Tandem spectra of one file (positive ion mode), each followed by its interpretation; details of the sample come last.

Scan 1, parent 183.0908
50.0157	34
51.0222	91	C4H3+
53.0374	49	C4H5+
63.0227	83	C5H3+
65.0378	40	C5H5+
75.0204	43
77.0396	100	C6H5+
78.0332	63	C5H4N+
78.0438	58
80.0484	65	C5H6N+
89.0390	57	C7H5+
115.0561	32
127.0526	80	C10H7+
138.0401	34
C12H11N2+; most likely C12H10N2 as [M+H]+. No structure assigned. This scan alone may not settle the call. Confidence 0.92. RT 108 s.
Possible structures for C12H10N2 [M+H]+ (probability): 0.18 5,10-dihydrophenazine, c1ccc2c(c1)Nc1ccccc1N2 | 0.03 9H-carbazol-3-amine, Nc1ccc2[nH]c3ccccc3c2c1 | 0.79 not listed

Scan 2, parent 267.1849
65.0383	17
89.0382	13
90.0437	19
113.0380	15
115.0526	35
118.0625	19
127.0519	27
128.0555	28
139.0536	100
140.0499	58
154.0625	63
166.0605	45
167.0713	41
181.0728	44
Likely calcium adduct ion: CaC14H29NO+. Confidence 0.55. RT 108 s.

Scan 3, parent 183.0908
51.0223	76	C4H3+
63.0225	100	C5H3+
65.0383	36	C5H5+
77.0391	90	C6H5+
80.0494	56	C5H6N+
88.0164	32
89.0373	84	C7H5+
102.0457	34
103.0489	32
113.0347	57
127.0509	67
128.0484	35	C9H6N+
139.0519	42
140.0455	38
Tentative composition C12H11N2+. Confidence 0.60. RT 108 s.

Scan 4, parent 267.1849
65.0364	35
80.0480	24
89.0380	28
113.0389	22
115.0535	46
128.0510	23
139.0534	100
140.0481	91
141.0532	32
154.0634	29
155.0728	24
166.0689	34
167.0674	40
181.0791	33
Likely calcium adduct ion: CaC14H29NO+. Confidence 0.55. RT 108 s.

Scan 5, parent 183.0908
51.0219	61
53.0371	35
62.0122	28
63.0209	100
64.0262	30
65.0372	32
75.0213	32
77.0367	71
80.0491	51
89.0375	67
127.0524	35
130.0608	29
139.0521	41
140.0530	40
Composition C12H11N2+; not identified further. This scan alone may not settle the call. Much of the strong signal is not assigned to this ion. RT 108 s.

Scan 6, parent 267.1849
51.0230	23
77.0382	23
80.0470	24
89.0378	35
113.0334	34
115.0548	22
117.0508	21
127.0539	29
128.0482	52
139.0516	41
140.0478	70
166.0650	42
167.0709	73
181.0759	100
Likely calcium adduct ion: CaC14H29NO+. Confidence 0.55. RT 109 s.

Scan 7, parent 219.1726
51.0210	18
57.0677	13
65.0377	57	C5H5+
77.0380	100	C6H5+
78.0474	17
79.0510	18
80.0536	10
91.0533	98	C7H7+
103.0507	36
115.0529	47	C9H7+
128.0618	26
129.0651	11
131.0450	12
153.0670	14
C15H23O+; most likely C15H22O as [M+H]+. No structure assigned. This scan alone may not settle the call. Confidence 0.87. RT 109 s.

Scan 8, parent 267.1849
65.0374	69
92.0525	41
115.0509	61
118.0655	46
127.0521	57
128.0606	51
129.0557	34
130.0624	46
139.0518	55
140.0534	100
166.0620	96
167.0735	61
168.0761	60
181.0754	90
Likely calcium adduct ion: CaC14H29NO+. Confidence 0.55. RT 109 s.

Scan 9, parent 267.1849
80.0474	32
89.0357	47
91.0540	21	C7H7+
107.0602	24	C6H7N2+
115.0536	23	C9H7+
118.0627	38
127.0502	25
139.0532	59	C11H7+
140.0483	70	C10H6N+
154.0616	42
166.0640	47	C12H8N+
167.0698	100
168.0767	24
181.0741	52	C12H9N2+
Composition C18H23N2+; not identified further. This scan alone may not settle the call. Confidence 0.97. RT 110 s.

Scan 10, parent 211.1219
51.0227	78	C4H3+
53.0372	17	C4H5+
63.0206	28
65.0384	64	C5H5+
77.0371	82	C6H5+
89.0381	32	C7H5+
91.0522	70
115.0503	40
117.0550	24
139.0531	43	C11H7+
140.0474	55	C10H6N+
166.0605	22
167.0719	100
168.0746	15
C14H15N2+; most likely C14H14N2 as [M+H]+. No structure assigned. Confidence 0.87. RT 111 s.
Possible structures for C14H14N2 [M+H]+ (probability): 0.07 N,N-diphenylaziridin-1-amine, c1ccc(N(c2ccccc2)N2CC2)cc1 | 0.05 2-ethenyl-1,1-diphenylhydrazine, C=CNN(c1ccccc1)c1ccccc1 | 0.88 not listed

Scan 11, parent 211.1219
51.0238	53	C4H3+
65.0374	100	C5H5+
66.0432	15
77.0392	43	C6H5+
80.0474	13
89.0386	14	C7H5+
91.0540	25	C7H7+
92.0519	11
115.0567	12
127.0532	11	C10H7+
128.0586	13
139.0570	50
166.0648	34	C12H8N+
167.0753	42
C14H15N2+; most likely C14H14N2 as [M+H]+. No structure assigned. Confidence 0.88. RT 112 s.
Possible structures for C14H14N2 [M+H]+ (probability): 0.07 N,N-diphenylaziridin-1-amine, c1ccc(N(c2ccccc2)N2CC2)cc1 | 0.05 2-ethenyl-1,1-diphenylhydrazine, C=CNN(c1ccccc1)c1ccccc1 | 0.88 not listed

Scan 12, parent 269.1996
53.0376	16	C4H5+
67.0478	6
77.0364	7
80.0493	93	C5H6N+
81.0525	7
91.0415	16
93.0556	23
107.0592	100	C6H7N2+
108.0650	6
118.0528	10
156.0807	8	C11H10N+
166.0633	11
167.0697	19
168.0763	16
Likely 6PPD, CC(C)CC(C)Nc1ccc(Nc2ccccc2)cc1 (C18H24N2, [M+H]+). Likely class: Organonitrogen compounds. Confidence 0.88. RT 112 s.
Possible structures for C18H24N2 [M+H]+ (probability): 0.88 6PPD, CC(C)CC(C)Nc1ccc(Nc2ccccc2)cc1 | 0.04 4-N-hexan-2-yl-1-N-phenylbenzene-1,4-diamine, CCCCC(C)Nc1ccc(Nc2ccccc2)cc1 | 0.08 not listed

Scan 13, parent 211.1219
51.0216	51	C4H3+
63.0221	25	C5H3+
65.0370	70	C5H5+
66.0459	41
77.0378	100	C6H5+
89.0347	59
91.0526	75	C7H7+
115.0524	22	C9H7+
117.0565	30
128.0496	44	C9H6N+
128.0585	30
139.0522	42	C11H7+
166.0638	30	C12H8N+
167.0702	79
C14H15N2+; most likely C14H14N2 as [M+H]+. No structure assigned. Confidence 0.88. RT 112 s.
Possible structures for C14H14N2 [M+H]+ (probability): 0.07 N,N-diphenylaziridin-1-amine, c1ccc(N(c2ccccc2)N2CC2)cc1 | 0.05 2-ethenyl-1,1-diphenylhydrazine, C=CNN(c1ccccc1)c1ccccc1 | 0.88 not listed

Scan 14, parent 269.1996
53.0378	11	C4H5+
65.0367	8
66.0458	9
77.0372	7	C6H5+ phenyl
80.0487	100	C5H6N+
90.0325	13	C6H4N+
92.0506	7	C6H6N+
93.0554	15
94.0595	6
107.0597	85	C6H7N2+
108.0657	10
166.0647	7
167.0724	16
168.0742	7
Likely 6PPD, CC(C)CC(C)Nc1ccc(Nc2ccccc2)cc1 (C18H24N2, [M+H]+). Likely class: Organonitrogen compounds. Confidence 0.88. RT 112 s.
Possible structures for C18H24N2 [M+H]+ (probability): 0.88 6PPD, CC(C)CC(C)Nc1ccc(Nc2ccccc2)cc1 | 0.04 4-N-hexan-2-yl-1-N-phenylbenzene-1,4-diamine, CCCCC(C)Nc1ccc(Nc2ccccc2)cc1 | 0.08 not listed

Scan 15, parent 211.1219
51.0221	41	C4H3+
65.0382	46	C5H5+
66.0445	24
77.0384	100	C6H5+
91.0388	20
91.0534	82	C7H7+
115.0529	27	C9H7+
117.0544	19
128.0569	17
139.0540	24	C11H7+
140.0455	24
166.0623	45
167.0695	41
168.0725	20
C14H15N2+; most likely C14H14N2 as [M+H]+. No structure assigned. This scan alone may not settle the call. Confidence 0.81. RT 112 s.

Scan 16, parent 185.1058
51.0218	26	C4H3+
53.0368	42	C4H5+
54.0430	22
65.0229	16
65.0376	75	C5H5+
66.0450	62
78.0352	12
80.0474	100
81.0536	18
89.0337	15
93.0535	17
107.0584	15	C6H7N2+
139.0530	38	C11H7+
164.0451	12
C12H13N2+; most likely C12H12N2 as [M+H]+. No structure assigned. This scan alone may not settle the call. Confidence 0.93. RT 113 s.
Possible structures for C12H12N2 [M+H]+ (probability): 0.19 N-Phenyl-1,4-benzenediamine, Nc1ccc(Nc2ccccc2)cc1 | 0.04 2-N-phenylbenzene-1,2-diamine, Nc1ccccc1Nc1ccccc1 | 0.77 not listed

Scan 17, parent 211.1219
51.0211	71
64.0297	17
65.0384	82	C5H5+
66.0456	19
77.0366	100
89.0372	28	C7H5+
91.0546	72	C7H7+
92.0549	21
115.0528	50	C9H7+
118.0595	23
139.0528	62	C11H7+
140.0500	34	C10H6N+
166.0666	38
167.0717	81
C14H15N2+; most likely C14H14N2 as [M+H]+. No structure assigned. Confidence 0.88. RT 113 s.
Possible structures for C14H14N2 [M+H]+ (probability): 0.07 N,N-diphenylaziridin-1-amine, c1ccc(N(c2ccccc2)N2CC2)cc1 | 0.05 2-ethenyl-1,1-diphenylhydrazine, C=CNN(c1ccccc1)c1ccccc1 | 0.88 not listed

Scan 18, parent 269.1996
66.0468	19
77.0393	10	C6H5+ phenyl
80.0486	74	C5H6N+
81.0563	9
91.0515	8
93.0568	23
107.0596	100	C6H7N2+
130.0722	9
140.0539	9
166.0641	17
167.0694	14
168.0748	21
169.0806	14
182.0790	15
Likely 6PPD, CC(C)CC(C)Nc1ccc(Nc2ccccc2)cc1 (C18H24N2, [M+H]+). Likely class: Organonitrogen compounds. Confidence 0.87. RT 114 s.
Possible structures for C18H24N2 [M+H]+ (probability): 0.87 6PPD, CC(C)CC(C)Nc1ccc(Nc2ccccc2)cc1 | 0.04 4-N-hexan-2-yl-1-N-phenylbenzene-1,4-diamine, CCCCC(C)Nc1ccc(Nc2ccccc2)cc1 | 0.09 not listed

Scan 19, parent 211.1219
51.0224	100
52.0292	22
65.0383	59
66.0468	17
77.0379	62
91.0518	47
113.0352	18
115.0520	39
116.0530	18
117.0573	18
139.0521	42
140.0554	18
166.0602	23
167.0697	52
Composition C14H15N2+; not identified further. This scan alone may not settle the call. Much of the strong signal is not assigned to this ion. RT 114 s.

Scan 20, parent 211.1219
51.0222	100	C4H3+
63.0214	63	C5H3+
65.0376	77	C5H5+
77.0381	97	C6H5+
80.0474	30
89.0372	28	C7H5+
90.0447	19
91.0543	68	C7H7+
92.0549	28
115.0532	26	C9H7+
139.0504	41
140.0463	20
166.0625	51
167.0717	87
C14H15N2+; most likely C14H14N2 as [M+H]+. No structure assigned. Confidence 0.86. RT 114 s.
Possible structures for C14H14N2 [M+H]+ (probability): 0.07 N,N-diphenylaziridin-1-amine, c1ccc(N(c2ccccc2)N2CC2)cc1 | 0.05 2-ethenyl-1,1-diphenylhydrazine, C=CNN(c1ccccc1)c1ccccc1 | 0.88 not listed

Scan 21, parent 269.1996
53.0373	17	C4H5+
65.0380	20	C5H5+
66.0441	26
77.0376	38	C6H5+ phenyl
80.0492	90	C5H6N+
92.0535	15
93.0562	34
107.0594	100	C6H7N2+
115.0525	25	C9H7+
119.0680	20
166.0639	20
167.0704	29
168.0745	41
169.0798	16
Likely 6PPD, CC(C)CC(C)Nc1ccc(Nc2ccccc2)cc1 (C18H24N2, [M+H]+). Likely class: Organonitrogen compounds. Confidence 0.86. RT 114 s.
Possible structures for C18H24N2 [M+H]+ (probability): 0.86 6PPD, CC(C)CC(C)Nc1ccc(Nc2ccccc2)cc1 | 0.04 4-N-hexan-2-yl-1-N-phenylbenzene-1,4-diamine, CCCCC(C)Nc1ccc(Nc2ccccc2)cc1 | 0.10 not listed

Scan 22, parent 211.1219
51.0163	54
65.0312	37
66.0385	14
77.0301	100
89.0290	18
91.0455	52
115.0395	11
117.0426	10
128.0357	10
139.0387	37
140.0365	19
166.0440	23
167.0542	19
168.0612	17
Tentative composition C14H15N2+. This scan alone may not settle the call. Much of the strong signal is not assigned to this ion. RT 116 s.

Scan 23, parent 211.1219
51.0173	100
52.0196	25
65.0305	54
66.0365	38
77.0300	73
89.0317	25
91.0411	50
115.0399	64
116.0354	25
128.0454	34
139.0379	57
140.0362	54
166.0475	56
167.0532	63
Tentative composition C14H15N2+. This scan alone may not settle the call. Much of the strong signal is not assigned to this ion. RT 116 s.

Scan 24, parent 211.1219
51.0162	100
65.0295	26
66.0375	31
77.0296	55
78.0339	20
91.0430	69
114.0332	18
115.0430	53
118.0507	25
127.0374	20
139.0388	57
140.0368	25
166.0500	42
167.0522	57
Composition C14H15N2+; not identified further. This scan alone may not settle the call. Much of the strong signal is not assigned to this ion. RT 117 s.

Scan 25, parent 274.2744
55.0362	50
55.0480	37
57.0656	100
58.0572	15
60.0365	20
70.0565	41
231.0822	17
Composition C16H36NO2+; not identified further. This scan alone may not settle the call. Much of the strong signal is not assigned to this ion. RT 117 s.

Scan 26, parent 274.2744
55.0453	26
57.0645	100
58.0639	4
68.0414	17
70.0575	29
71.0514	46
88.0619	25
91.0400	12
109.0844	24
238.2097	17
Composition C16H36NO2+; not identified further. This scan alone may not settle the call. Much of the strong signal is not assigned to this ion. RT 117 s.

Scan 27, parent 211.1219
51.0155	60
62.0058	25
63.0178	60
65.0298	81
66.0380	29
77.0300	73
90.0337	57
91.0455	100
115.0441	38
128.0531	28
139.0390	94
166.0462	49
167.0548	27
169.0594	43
Composition C14H15N2+; not identified further. This scan alone may not settle the call. Much of the strong signal is not assigned to this ion. RT 117 s.

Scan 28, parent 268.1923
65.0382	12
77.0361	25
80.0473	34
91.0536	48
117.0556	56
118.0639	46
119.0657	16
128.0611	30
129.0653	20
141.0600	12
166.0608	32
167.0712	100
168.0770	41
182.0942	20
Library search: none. Tentative formulas, best first: C15H26NO3+ (71% of fragment height). RT 118 s.

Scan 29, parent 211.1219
50.0141	23
51.0221	82	C4H3+
66.0440	50
77.0369	98	C6H5+
89.0373	20	C7H5+
91.0526	100	C7H7+
101.0384	23	C8H5+
115.0546	43	C9H7+
117.0481	28
118.0650	47	C8H8N+
139.0503	66
140.0540	28
166.0614	19
167.0728	43
C14H15N2+; most likely C14H14N2 as [M+H]+. No structure assigned. Confidence 0.86. RT 118 s.
Possible structures for C14H14N2 [M+H]+ (probability): 0.07 N,N-diphenylaziridin-1-amine, c1ccc(N(c2ccccc2)N2CC2)cc1 | 0.05 2-ethenyl-1,1-diphenylhydrazine, C=CNN(c1ccccc1)c1ccccc1 | 0.88 not listed

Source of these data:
Sample origin: Antarctic bacteria
Instrument: Agilent QTOF
Study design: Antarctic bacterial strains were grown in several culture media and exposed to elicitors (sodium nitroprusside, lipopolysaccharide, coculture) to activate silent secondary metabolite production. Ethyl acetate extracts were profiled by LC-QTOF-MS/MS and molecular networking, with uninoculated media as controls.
Medium: ES
Data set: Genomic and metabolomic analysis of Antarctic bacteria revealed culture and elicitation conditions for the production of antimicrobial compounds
Tags: Metabolome, Antarctic, Bacteria
